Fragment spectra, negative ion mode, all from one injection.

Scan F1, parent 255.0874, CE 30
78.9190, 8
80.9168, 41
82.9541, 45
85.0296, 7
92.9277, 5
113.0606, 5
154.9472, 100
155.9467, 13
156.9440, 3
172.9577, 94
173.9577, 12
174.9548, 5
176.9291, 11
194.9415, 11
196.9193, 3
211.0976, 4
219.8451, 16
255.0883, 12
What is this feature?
Small ions: 113.0606 C6H9O2-, 85.0296 C4H5O2-. The spectrum may be mixed. Observed at 48 s.

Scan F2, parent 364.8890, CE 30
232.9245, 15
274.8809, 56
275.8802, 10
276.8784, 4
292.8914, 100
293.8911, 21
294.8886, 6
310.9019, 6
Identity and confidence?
Reads as inorganic or metal-containing ion. Observed at 48 s.

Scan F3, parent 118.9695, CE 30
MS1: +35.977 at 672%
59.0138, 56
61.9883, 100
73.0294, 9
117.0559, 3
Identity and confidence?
Not annotated. Observed at 48 s.

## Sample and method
Sample origin: Homo sapiens
Instrument: Thermo Q Exactive Orbitrap
Study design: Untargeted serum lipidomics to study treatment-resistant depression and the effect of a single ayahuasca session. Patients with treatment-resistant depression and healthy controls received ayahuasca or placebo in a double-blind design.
Clinical group: healthy control
Material: blood serum
Sample: chromatography: Reversed phase; ACQUITY UPLC BEH C18 (50 x 2.1 mm, 1.7 µm); treatment: C; sample source: Blood serum
Title: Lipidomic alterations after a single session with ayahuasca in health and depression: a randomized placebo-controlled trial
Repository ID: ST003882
